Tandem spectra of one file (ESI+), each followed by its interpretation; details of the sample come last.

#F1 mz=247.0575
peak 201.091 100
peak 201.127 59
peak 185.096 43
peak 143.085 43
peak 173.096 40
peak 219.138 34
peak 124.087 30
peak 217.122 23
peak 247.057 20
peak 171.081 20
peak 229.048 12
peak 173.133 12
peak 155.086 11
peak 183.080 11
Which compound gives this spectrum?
Composition C11H12NaO5+; not identified further. This ion alone may not settle the call. Some main peaks are unassigned, so the spectrum may be mixed. RT 156 s.

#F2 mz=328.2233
peak 116.071 100 [C5H10NO2+]
peak 104.107 99 [C5H14NO+]
peak 185.165 52 [C10H21N2O+]
peak 86.097 41 [C5H12N+]
peak 213.160 17 [C11H21N2O2+]
Identity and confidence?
[M+H]+ of C16H29N3O4; a weak lead is Ile-Val-Pro, CCC(C)C(N)C(=O)NC(C(=O)N1CCCC1C(=O)O)C(C)C or something close to it. Likely class: Carboxylic acids and derivatives. Confidence 0.52. RT 157 s.
Possible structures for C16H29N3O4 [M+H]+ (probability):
  Val-Leu-Pro, CC(C)CC(NC(=O)C(N)C(C)C)C(=O)N1CCCC1C(=O)O 0.29
  Val-Ile-Pro, CCC(C)C(NC(=O)C(N)C(C)C)C(=O)N1CCCC1C(=O)O 0.14
  Ile-Val-Pro, CCC(C)C(N)C(=O)NC(C(=O)N1CCCC1C(=O)O)C(C)C 0.06
  Leu-Val-Pro, CC(C)CC(N)C(=O)NC(C(=O)N1CCCC1C(=O)O)C(C)C 0.05
  none of these 0.46

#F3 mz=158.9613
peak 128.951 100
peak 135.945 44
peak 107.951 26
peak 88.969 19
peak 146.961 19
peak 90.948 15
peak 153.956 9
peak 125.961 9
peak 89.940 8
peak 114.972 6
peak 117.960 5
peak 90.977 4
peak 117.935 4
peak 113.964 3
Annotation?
Likely inorganic or metal-containing ion. Confidence 0.80. RT 157 s.

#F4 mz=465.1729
peak 465.173 100 [C21H30NaO10+ precursor]
peak 303.121 15 [C15H20NaO5+]
peak 151.039 10 [C8H7O3+]
peak 271.094 5 [C14H16NaO4+]
peak 285.110 5 [C15H18NaO4+]
peak 234.990 4
peak 250.152 2
peak 417.153 2 [C20H26NaO8+ (loss of CH4O2)]
peak 297.096 2 [C12H18NaO7+]
peak 254.091 2 [C14H15NaO3+•]
peak 255.099 2 [C14H16NaO3+]
peak 416.141 2
peak 447.161 1
peak 249.149 1 [C15H21O3+]
Best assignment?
C21H30NaO10+; most likely C21H30O10 as [M+Na]+. No structure assigned. This scan alone may not settle the call. Confidence 0.90. RT 159 s.

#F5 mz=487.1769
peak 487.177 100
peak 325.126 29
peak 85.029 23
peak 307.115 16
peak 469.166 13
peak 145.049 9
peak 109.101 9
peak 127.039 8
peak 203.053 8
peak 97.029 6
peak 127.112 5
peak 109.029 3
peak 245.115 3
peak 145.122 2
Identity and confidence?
Losses from the precursor: C6H10O5 to 325.126, C6H12O6 to 307.115. Small ions: 145.122 C8H17O2+, 127.112 C8H15O+, 127.039 C6H7O3+, 109.101 C8H13+, 109.029 C6H5O2+, 97.029 C5H5O2+, 85.029 C4H5O2+. Formula candidates: C24H32NaO7S+ 0.23. RT 159 s.

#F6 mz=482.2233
peak 249.112 100 [C14H17O4+]
peak 135.044 88 [C8H7O2+]
peak 267.122 79
peak 169.086 75 [C9H13O3+]
peak 159.065 56 [C7H11O4+]
peak 231.101 51 [C14H15O3+]
peak 213.091 50 [C14H13O2+]
peak 185.096 40 [C13H13O+]
peak 203.106 38 [C13H15O2+]
peak 189.091 33 [C12H13O2+]
peak 157.086 31 [C8H13O3+]
peak 107.049 28 [C7H7O+]
peak 79.055 27 [C6H7+]
peak 97.065 26 [C6H9O+]
Identity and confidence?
Tentative composition C20H36NO12+. Confidence 0.70. RT 160 s.

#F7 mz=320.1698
peak 225.076 100 [C11H13O5+ (loss of C3H13NO2)]
peak 91.055 78 [C7H7+]
peak 193.050 38
peak 165.054 26 [C9H9O3+]
peak 207.065 23 [C11H11O4+]
peak 114.055 10
peak 239.092 9 [C12H15O5+ (loss of C2H11NO2)]
peak 151.039 9 [C8H7O3+]
peak 123.045 8 [C7H7O2+]
peak 116.071 8
peak 279.048 8
peak 159.044 6 [C10H7O2+]
peak 85.029 6 [C4H5O2+]
peak 131.049 6 [C9H7O+]
Annotation?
C14H26NO7+; most likely C14H22O7 as [M+NH4]+. No structure assigned. This scan alone may not settle the call. Confidence 0.71. RT 163 s.

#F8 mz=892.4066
peak 147.044 100 [C9H7O2+]
peak 292.202 18 [C16H26N3O2+]
peak 155.118 17 [C8H15N2O+]
peak 157.133 14 [C8H17N2O+]
peak 119.049 6 [C8H7O+]
peak 114.092 5 [C6H12NO+]
peak 85.029 4 [C4H5O2+]
peak 218.118 4
peak 172.145 4
peak 98.097 4
peak 275.175 3
What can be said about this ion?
Tentative composition C43H62N3O17+. Confidence 0.68. RT 164 s.

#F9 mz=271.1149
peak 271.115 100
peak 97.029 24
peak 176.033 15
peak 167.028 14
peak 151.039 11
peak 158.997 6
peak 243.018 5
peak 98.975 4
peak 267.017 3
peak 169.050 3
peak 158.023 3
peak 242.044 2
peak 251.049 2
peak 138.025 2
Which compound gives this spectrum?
Tentative composition C11H20NaO6+. This ion alone may not settle the call. RT 164 s.

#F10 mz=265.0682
peak 247.058 100 [C11H12NaO5+ (loss of H2O)]
peak 215.031 46
peak 265.068 22 [C11H14NaO6+ precursor]
peak 219.063 14 [C10H12NaO4+ (loss of CH2O2)]
peak 229.047 13
peak 229.121 6
peak 201.128 5
peak 247.130 3
Annotation?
Tentative composition C11H14NaO6+. Confidence 0.68. RT 165 s.
Possible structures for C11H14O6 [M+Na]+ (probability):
  COC(=O)C1=COC(O)C2C(CO)=CCC12O (in silico) 0.11
  COC(=O)C1=COC(O)=C2C(C)(O)CCC12O 0.06
  COC(=O)C1=COC(O)C2C(C)=CC(O)C12O 0.06
  COC(=O)C1=COC(O)C2C1C=CC2(O)CO 0.05
  none of these 0.72

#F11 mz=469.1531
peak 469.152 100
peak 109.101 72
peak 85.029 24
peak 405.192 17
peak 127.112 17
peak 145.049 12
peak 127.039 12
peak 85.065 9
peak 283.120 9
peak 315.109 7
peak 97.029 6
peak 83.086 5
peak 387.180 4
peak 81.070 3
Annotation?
Small ions: 127.112 C8H15O+, 127.039 C6H7O3+, 109.101 C8H13+, 97.029 C5H5O2+, 85.065 C5H9O+, 85.029 C4H5O2+, 83.086 C6H11+. Formula candidates: C23H25N4O5S+ 0.13. RT 166 s.

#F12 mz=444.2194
peak 229.086 100 [C14H13O3+]
peak 97.029 20 [C5H5O2+]
peak 247.096 19
peak 211.112 11 [C15H15O+]
peak 247.133 11
peak 85.029 6 [C4H5O2+]
peak 183.080 6 [C13H11O+]
peak 145.049 5 [C6H9O4+]
peak 229.123 4 [C15H17O2+]
peak 185.096 4
peak 127.039 4
peak 184.088 3
peak 155.085 3
Best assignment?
Tentative composition C19H35NNaO9+. This ion alone may not settle the call. Confidence 0.60. RT 168 s.

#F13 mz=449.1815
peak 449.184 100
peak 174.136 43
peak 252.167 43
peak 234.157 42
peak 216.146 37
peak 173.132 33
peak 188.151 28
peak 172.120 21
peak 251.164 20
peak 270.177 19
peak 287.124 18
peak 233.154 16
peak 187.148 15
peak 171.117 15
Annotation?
Small ions: 173.132 C13H17+, 171.117 C13H15+. RT 172 s.

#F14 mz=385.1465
peak 367.136 100 [C16H24NaO8+ (loss of H2O)]
peak 385.146 97 [C16H26NaO9+ precursor]
peak 203.052 80 [C6H12NaO6+]
peak 246.120 23
peak 121.101 19 [C9H13+]
peak 218.126 12
peak 245.117 8 [C15H17O3+]
peak 93.070 6 [C7H9+]
peak 217.122 4 [C14H17O2+]
peak 228.110 4
peak 200.114 4
Which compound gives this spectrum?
[M+Na]+ of C16H26O9; a weak lead is CC1=C(COC2OC(CO)C(O)C(O)C2O)C(C(CO)C(=O)O)CC1 or something close to it. Confidence 0.58. RT 172 s.
Possible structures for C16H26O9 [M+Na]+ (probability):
  CC1=C(COC2OC(CO)C(O)C(O)C2O)C(C(CO)C(=O)O)CC1 0.29
  none of these 0.71

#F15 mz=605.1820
peak 605.184 100 [C27H34NaO14+ precursor]
peak 217.047 18 [C10H10NaO4+]
peak 361.087 17
peak 175.034 4
peak 173.057 3 [C9H10NaO2+]
peak 205.047 3 [C9H10NaO4+]
peak 289.068 2
peak 429.138 2 [C17H26NaO11+]
peak 363.013 2
peak 332.756 2
What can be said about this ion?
C27H34NaO14+; most likely C27H34O14 as [M+Na]+. No structure assigned. Confidence 0.71. RT 174 s.

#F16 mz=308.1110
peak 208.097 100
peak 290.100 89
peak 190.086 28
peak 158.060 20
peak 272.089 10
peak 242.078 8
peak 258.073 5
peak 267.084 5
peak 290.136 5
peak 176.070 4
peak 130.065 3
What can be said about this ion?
Probably not a sample metabolite as such: calcium adduct ion, CaC7H23N3O6Na+. Confidence 0.51. RT 174 s.

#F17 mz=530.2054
peak 229.122 100 [C15H17O2+]
peak 199.112 53 [C14H15O+]
peak 122.027 29 [C3H8NO2S+]
peak 350.142 10 [C18H24NO4S+]
peak 229.089 8 [C11H17O3S+]
peak 211.112 4 [C15H15O+]
peak 195.065 4
peak 201.127 4
peak 247.096 3
Annotation?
C24H36NO10S+; most likely C24H35NO10S as [M+H]+. No structure assigned. Likely class: Organooxygen compounds. Confidence 0.86. RT 175 s.

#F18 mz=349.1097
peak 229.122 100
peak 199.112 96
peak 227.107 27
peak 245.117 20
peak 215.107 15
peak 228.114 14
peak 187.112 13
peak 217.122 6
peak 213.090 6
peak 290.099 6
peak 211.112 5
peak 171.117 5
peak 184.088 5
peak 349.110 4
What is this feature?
Formula candidates: C18H21O5S+ 0.83. Assuming C18H21O5S+: assigned ions: 245.117 C15H17O3+, 229.122 C15H17O2+, 227.107 C15H15O2+, 217.122 C14H17O2+, 215.107 C14H15O2+, 213.090 C14H13O2+, 211.112 C15H15O+, 199.112 C14H15O+, 187.112 C13H15O+, 171.117 C13H15+. RT 175 s.

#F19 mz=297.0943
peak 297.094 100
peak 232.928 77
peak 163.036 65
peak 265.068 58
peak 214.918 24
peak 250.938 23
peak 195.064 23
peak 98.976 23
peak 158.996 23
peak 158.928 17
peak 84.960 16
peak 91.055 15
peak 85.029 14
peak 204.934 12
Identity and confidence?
Tentative composition C12H18NaO7+. RT 176 s.

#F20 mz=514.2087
peak 127.039 100 [C6H7O3+]
peak 105.019 82 [C3H5O4+]
peak 85.029 65 [C4H5O2+]
peak 97.029 51 [C5H5O2+]
peak 109.029 37 [C6H5O2+]
peak 231.050 34 [C9H11O7+]
peak 87.008 33 [C3H3O3+]
peak 145.049 31 [C6H9O4+]
peak 81.034 14 [C5H5O+]
peak 99.044 14 [C5H7O2+]
peak 159.029 10 [C6H7O5+]
peak 213.039 8 [C9H9O6+]
peak 249.060 8 [C9H13O8+]
peak 231.138 6 [C15H19O2+]
What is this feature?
Tentative composition C24H36NO9S+. This scan alone may not settle the call. Confidence 0.81. RT 178 s.

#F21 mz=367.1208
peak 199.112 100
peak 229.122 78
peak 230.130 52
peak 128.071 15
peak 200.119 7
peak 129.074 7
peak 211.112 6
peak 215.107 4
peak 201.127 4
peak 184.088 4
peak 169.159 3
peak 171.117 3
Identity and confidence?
Small ions: 128.071 C6H10NO2+. Formula candidates: C20H20N2O3P+ 0.10. RT 181 s.

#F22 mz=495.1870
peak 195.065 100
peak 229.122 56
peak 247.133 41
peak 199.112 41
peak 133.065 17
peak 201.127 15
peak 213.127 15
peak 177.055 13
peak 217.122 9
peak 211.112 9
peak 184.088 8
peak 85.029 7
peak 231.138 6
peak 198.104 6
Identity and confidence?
Small ions: 85.029 C4H5O2+. Formula candidates: C24H31O11+ 0.32; C25H27N4O7+ 0.10. RT 182 s.

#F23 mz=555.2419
peak 555.242 100 [C27H39O12+ precursor]
peak 196.105 46
peak 195.102 43 [C11H15O3+]
peak 177.091 15 [C11H13O2+]
peak 178.094 12
peak 85.029 11 [C4H5O2+]
peak 127.039 10 [C6H7O3+]
peak 145.065 9 [C10H9O+]
peak 117.070 9 [C9H9+]
peak 118.074 7
peak 109.102 7 [C8H13+]
peak 146.069 6
peak 409.186 6 [C21H29O8+]
peak 105.019 6 [C3H5O4+]
What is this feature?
Tentative composition C27H39O12+. This ion alone may not settle the call. Confidence 0.57. RT 182 s.

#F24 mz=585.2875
peak 208.141 100
peak 207.138 100 [C13H19O2+]
peak 107.086 53 [C8H11+]
peak 151.075 43 [C9H11O2+]
peak 585.290 37 [C27H46NaO12+ precursor]
peak 226.152 27
peak 225.148 24 [C13H21O3+]
peak 108.089 23
peak 162.136 22
peak 161.133 22 [C12H17+]
peak 152.079 21
peak 179.143 13 [C12H19O+]
peak 180.147 12
peak 189.127 9 [C13H17O+]
What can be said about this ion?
C27H46NaO12+; most likely C27H46O12 as [M+Na]+. No structure assigned. This ion alone may not settle the call. Confidence 0.92. RT 182 s.

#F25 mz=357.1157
peak 357.115 100 [C14H22NaO9+ precursor]
peak 287.037 97 [C9H12NaO9+ (loss of C5H10)]
peak 289.053 71 [C9H14NaO9+ (loss of C5H8)]
peak 243.047 20 [C8H12NaO7+]
peak 245.062 13
peak 195.064 11
peak 313.126 9 [C13H22NaO7+ (loss of CO2)]
peak 197.117 5 [C11H17O3+]
peak 97.029 4
peak 109.029 3
Which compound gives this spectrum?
C14H22NaO9+; most likely C14H22O9 as [M+Na]+. No structure assigned. Confidence 0.84. RT 183 s.
Possible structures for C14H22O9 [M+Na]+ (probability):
  C=CC(C)(C)OC1OC(COC(=O)CC(=O)O)C(O)C(O)C1O (in silico) 0.09
  CC(C)=CCOC1OC(COC(=O)CC(=O)O)C(O)C(O)C1O (in silico) 0.03
  none of these 0.88

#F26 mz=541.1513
peak 541.153 100 [C22H30NaO14+ precursor]
peak 497.162 83 [C21H30NaO12+ (loss of CO2)]
peak 455.152 21 [C19H28NaO11+ (loss of C3H2O3)]
peak 415.158 11
peak 293.101 9 [C13H18NaO6+]
peak 217.159 9 [C15H21O+]
peak 199.149 9 [C15H19+]
peak 140.069 7
peak 85.029 7 [C4H5O2+]
peak 159.117 5 [C12H15+]
peak 157.102 5 [C12H13+]
peak 95.086 4 [C7H11+]
peak 104.993 4
peak 127.039 3
Best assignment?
C22H30NaO14+; most likely C22H30O14 as [M+Na]+. No structure assigned. This scan alone may not settle the call. Confidence 0.73. RT 184 s.
Possible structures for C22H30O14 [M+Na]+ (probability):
  O=C(O)CC(=O)OCC1OC(OCC2OC(OCc3ccccc3)C(O)C(O)C2O)C(O)C(O)C1O (in silico) 0.07
  O=C(O)CC(=O)OCC1OC(OC2C(OCc3ccccc3)OC(CO)C(O)C2O)C(O)C(O)C1O (in silico) 0.04
  none of these 0.89

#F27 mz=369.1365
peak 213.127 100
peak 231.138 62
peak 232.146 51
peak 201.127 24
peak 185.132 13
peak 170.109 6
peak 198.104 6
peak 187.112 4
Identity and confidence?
Formula candidates: C18H25O6S+ 0.76; C20H22N2O3P+ 0.14; C21H22ClN2O2+ 0.09. If right, neutral C18H24O6S, [M+H]+. Assuming C18H25O6S+: fragment formulas: 231.138 C15H19O2+, 213.127 C15H17O+, 201.127 C14H17O+, 185.132 C14H17+. RT 184 s.

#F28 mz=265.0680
peak 247.058 100 [C11H12NaO5+ (loss of H2O)]
peak 265.068 40 [C11H14NaO6+ precursor]
peak 201.127 28
peak 159.117 26
peak 215.031 25
peak 247.132 22
peak 187.112 21
peak 173.133 17
peak 105.070 15 [C8H9+]
peak 229.123 13
peak 175.112 12
peak 119.085 12 [C9H11+]
peak 145.101 12
peak 217.122 12
Identity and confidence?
C11H14NaO6+; most likely C11H14O6 as [M+Na]+. No structure assigned. This scan alone may not settle the call. Confidence 0.91. RT 185 s.
Possible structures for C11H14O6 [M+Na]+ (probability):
  COC(=O)C1=COC(O)C2C(C)=CC(O)C12O 0.08
  COC(=O)C1=COC(O)C2C(CO)=CCC12O (in silico) 0.04
  none of these 0.88

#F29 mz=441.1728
peak 441.173 100 [C19H30NaO10+ precursor]
peak 247.130 30 [C13H20NaO3+]
peak 405.152 17
peak 423.162 4 [C19H28NaO9+ (loss of H2O)]
peak 160.086 3
peak 231.135 2 [C13H20NaO2+]
peak 175.148 2 [C13H19+]
peak 177.164 1
Identity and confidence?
Tentative composition C19H30NaO10+. Confidence 0.66. RT 185 s.
Possible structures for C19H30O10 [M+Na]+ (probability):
  O=C(O)CCCCCCCCC1OC(O)CC1C1(O)C(=O)OC2C(O)COC21O 0.24
  none of these 0.76

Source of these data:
Species: Stachytarpheta cayennensis
Mass spectrometer: Q Exactive
Run details: extract: methanol-water (4:1); method: C18 reverse phase, positive mode, Q Exactive; material: plant; latitude and longitude as deposited: 21.63 N, 158.05 W
Data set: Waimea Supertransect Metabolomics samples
